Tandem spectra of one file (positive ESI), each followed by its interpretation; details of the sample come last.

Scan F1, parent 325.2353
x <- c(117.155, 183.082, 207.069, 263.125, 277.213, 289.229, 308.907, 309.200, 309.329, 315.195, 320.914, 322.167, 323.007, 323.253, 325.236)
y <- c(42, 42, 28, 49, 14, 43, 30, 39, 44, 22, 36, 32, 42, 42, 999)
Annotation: Ion formula C17H34NaO4+; adduct and structure open. This ion alone may not settle the call. It comes off at 6.4 min.

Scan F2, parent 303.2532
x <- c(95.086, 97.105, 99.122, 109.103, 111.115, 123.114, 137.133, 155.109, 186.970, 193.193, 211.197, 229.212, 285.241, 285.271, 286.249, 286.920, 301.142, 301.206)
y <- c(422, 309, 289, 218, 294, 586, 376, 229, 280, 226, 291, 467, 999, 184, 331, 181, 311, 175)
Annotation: A weak lead: MG 14:0, C17H34O4, [M+H]+. Much of the strong signal is not assigned to this ion. It comes off at 6.5 min.

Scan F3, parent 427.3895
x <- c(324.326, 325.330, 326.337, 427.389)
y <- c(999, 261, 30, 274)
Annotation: [M+H]+ of C25H50N2O3; a weak lead is carboxymethyl-dimethyl-[3-(octadecanoylamino)propyl]azanium, CCCCCCCCCCCCCCCCCC(=O)NCCC[N+](C)(C)CC(=O)[O-] or something close to it. (p = 0.69). It comes off at 6.5 min.
Chance of each structure for C25H50N2O3 [M+H]+: carboxymethyl-dimethyl-[3-(octadecanoylamino)propyl]azanium, CCCCCCCCCCCCCCCCCC(=O)NCCC[N+](C)(C)CC(=O)[O-]: 69%; CC(C)CCCCCCCCCCCCCCC(=O)NCCC[N+](C)(C)CC(=O)[O-]: 6%; something else: 25%
Peak formulas, by exact mass: 324.326: C21H42NO+; 427.389: C25H51N2O3+ precursor

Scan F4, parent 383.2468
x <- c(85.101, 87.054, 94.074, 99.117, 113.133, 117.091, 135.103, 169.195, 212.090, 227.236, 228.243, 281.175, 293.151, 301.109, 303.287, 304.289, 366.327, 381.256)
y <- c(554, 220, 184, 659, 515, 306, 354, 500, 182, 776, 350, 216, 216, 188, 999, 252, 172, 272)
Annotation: Losses from the precursor: SO3 to 303.287. By mass alone: 169.195 C12H25+, 113.133 C8H17+, 99.117 C7H15+, 87.054 C3H7N2O+, 85.101 C6H13+. No formula scored well. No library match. It comes off at 6.5 min.

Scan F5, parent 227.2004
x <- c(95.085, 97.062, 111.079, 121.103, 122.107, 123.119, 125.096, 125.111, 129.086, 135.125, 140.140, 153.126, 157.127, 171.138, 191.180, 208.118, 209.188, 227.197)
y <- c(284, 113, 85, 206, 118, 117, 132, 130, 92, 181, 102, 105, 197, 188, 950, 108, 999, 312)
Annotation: Likely formula C14H26O2 ([M+H]+, ion C14H27O2+). (p = 0.85). It comes off at 6.5 min.
Chance of each structure for C14H26O2 [M+H]+: delta-Tetradecalactone, CCCCCCCCCC1CCCC(=O)O1: 19%; something else: 81%
Peak formulas, by exact mass: 95.085: C7H11+; 111.079: C7H11O+; 121.103: C9H13+; 123.119: C9H15+; 125.096: C8H13O+; 153.126: C10H17O+ loss of C4H10O; 171.138: C10H19O2+ loss of C4H8; 191.180: C14H23+ loss of 2 H2O; 209.188: C14H25O+ loss of H2O

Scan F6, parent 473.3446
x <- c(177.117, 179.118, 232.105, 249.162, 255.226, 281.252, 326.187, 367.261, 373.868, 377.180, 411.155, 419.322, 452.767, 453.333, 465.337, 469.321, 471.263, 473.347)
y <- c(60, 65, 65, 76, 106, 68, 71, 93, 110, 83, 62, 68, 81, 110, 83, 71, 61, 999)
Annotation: Ion formula probably C24H50NaO7+. This ion alone may not settle the call. It comes off at 6.6 min.

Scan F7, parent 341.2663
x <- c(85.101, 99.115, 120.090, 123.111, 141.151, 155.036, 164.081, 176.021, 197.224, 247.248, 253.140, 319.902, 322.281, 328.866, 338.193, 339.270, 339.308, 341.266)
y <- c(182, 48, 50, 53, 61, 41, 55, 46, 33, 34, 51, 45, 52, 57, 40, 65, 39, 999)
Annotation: Ion formula probably C18H38NaO4+. This ion alone may not settle the call. It comes off at 6.6 min.

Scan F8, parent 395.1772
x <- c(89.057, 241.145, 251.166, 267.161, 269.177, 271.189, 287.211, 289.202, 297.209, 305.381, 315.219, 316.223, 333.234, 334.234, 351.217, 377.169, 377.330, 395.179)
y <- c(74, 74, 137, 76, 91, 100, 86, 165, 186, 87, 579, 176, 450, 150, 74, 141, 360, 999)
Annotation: Losses from the precursor: H2O to 377.169, SO3 to 315.219. No formula scored well. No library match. It comes off at 6.6 min.

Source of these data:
Source: Homo sapiens
Mass spectrometer: maXis
This injection: extract: ethanol-water 1:1; material: facial skin swab; clinical group: healthy; method: C18 reverse phase, ESI positive, maXis
Project: Shiseido skin samples
